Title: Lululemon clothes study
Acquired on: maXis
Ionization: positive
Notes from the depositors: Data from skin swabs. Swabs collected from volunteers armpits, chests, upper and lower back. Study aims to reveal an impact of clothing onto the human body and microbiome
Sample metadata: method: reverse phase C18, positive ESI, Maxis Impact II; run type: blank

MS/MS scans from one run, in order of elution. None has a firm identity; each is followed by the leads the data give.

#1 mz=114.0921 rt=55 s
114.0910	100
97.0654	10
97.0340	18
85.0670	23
Composition C6H12NO+; not identified further. A better scan would help confirm this.

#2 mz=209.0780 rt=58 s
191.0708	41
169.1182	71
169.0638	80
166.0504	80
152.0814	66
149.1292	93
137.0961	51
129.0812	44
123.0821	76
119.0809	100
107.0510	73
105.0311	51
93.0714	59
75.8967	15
Low-mass fragments fit 123.0821 C8H11O+, 93.0714 C7H9+.

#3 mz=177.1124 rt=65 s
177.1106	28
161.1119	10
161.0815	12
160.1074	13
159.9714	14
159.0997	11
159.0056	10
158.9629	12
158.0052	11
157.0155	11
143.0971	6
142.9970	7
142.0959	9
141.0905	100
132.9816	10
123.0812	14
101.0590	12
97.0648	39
Ion C8H17O4+, likely [M+H]+ of C8H16O4; structure open.
Peak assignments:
  97.0648 = C6H9O+ loss of C2H8O3
  101.0590 = C5H9O2+ loss of C3H8O2
  123.0812 = C8H11O+ loss of 3 H2O
  141.0905 = C8H13O2+ loss of 2 H2O
  161.0815 = C7H13O4+ loss of CH4
  177.1106 = precursor
